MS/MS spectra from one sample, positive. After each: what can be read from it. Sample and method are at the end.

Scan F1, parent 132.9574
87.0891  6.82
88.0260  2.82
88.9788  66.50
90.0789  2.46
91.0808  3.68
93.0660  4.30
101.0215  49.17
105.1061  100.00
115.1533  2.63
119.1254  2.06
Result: Reads as inorganic or metal-containing ion. This scan alone may not settle the call. (p = 0.68). RT = 643 s

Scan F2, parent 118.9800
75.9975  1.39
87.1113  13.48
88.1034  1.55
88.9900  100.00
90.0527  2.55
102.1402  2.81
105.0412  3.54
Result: Reads as inorganic or metal-containing ion. This scan alone may not settle the call. (p = 0.78). RT = 643 s

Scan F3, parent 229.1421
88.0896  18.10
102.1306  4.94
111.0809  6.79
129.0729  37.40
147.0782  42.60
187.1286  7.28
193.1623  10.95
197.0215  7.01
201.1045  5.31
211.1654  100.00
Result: Tentative composition C12H21O4+. This scan alone may not settle the call. Much of the strong signal is not assigned to this ion. RT = 643 s

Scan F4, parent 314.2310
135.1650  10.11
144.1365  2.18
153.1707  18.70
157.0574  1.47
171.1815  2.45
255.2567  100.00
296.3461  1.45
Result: Tentative composition C17H32NO4+. This scan alone may not settle the call. Much of the strong signal is not assigned to this ion. RT = 644 s

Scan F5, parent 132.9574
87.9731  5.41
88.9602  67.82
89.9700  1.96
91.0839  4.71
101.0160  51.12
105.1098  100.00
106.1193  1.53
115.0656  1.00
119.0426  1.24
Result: Reads as inorganic or metal-containing ion. This scan alone may not settle the call. (p = 0.57). RT = 644 s

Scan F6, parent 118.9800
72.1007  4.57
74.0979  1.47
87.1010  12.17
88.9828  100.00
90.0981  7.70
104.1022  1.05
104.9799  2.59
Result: Reads as inorganic or metal-containing ion. This scan alone may not settle the call. (p = 0.78). RT = 644 s

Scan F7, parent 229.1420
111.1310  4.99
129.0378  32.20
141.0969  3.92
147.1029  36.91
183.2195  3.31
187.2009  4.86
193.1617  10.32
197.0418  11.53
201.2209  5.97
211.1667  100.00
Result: Tentative composition C12H21O4+. This scan alone may not settle the call. Much of the strong signal is not assigned to this ion. RT = 644 s

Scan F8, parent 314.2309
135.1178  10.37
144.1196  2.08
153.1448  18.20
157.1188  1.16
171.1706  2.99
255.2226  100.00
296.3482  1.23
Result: Tentative composition C17H32NO4+. This scan alone may not settle the call. Much of the strong signal is not assigned to this ion. RT = 645 s

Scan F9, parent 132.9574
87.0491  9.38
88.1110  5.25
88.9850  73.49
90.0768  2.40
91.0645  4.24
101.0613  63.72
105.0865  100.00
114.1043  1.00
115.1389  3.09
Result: Reads as inorganic or metal-containing ion. This scan alone may not settle the call. (p = 0.67). RT = 645 s

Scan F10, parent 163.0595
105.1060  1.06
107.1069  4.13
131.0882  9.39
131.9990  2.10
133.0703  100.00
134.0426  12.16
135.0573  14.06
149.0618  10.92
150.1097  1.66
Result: Tentative composition C6H11O5+. This scan alone may not settle the call. Much of the strong signal is not assigned to this ion. RT = 645 s

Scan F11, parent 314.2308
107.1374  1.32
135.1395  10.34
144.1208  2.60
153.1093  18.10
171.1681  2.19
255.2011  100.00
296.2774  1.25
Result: Tentative composition C17H32NO4+. This scan alone may not settle the call. Much of the strong signal is not assigned to this ion. RT = 646 s

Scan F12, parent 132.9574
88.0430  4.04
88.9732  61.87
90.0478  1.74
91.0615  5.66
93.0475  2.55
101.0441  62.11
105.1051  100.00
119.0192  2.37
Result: Reads as inorganic or metal-containing ion. This scan alone may not settle the call. (p = 0.73). RT = 646 s

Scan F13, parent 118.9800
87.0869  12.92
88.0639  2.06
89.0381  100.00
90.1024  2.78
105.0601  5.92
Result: Reads as inorganic or metal-containing ion. This scan alone may not settle the call. (p = 0.78). RT = 646 s

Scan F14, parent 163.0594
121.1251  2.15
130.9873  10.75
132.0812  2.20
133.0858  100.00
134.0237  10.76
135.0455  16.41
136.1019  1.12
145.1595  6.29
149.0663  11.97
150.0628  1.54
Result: Tentative composition C6H11O5+. This scan alone may not settle the call. Much of the strong signal is not assigned to this ion. RT = 646 s

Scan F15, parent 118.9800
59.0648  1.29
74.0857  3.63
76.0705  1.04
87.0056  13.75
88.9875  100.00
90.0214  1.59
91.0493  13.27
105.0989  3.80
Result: Reads as inorganic or metal-containing ion. This scan alone may not settle the call. (p = 0.78). RT = 647 s

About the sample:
Sample origin: Homo sapiens
Acquired on: LTQ Orbitrap Velos (Thermo Scientific)
Preparation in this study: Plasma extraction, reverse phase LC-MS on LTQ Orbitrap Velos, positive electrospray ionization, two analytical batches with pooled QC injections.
Material: maternal plasma
Study: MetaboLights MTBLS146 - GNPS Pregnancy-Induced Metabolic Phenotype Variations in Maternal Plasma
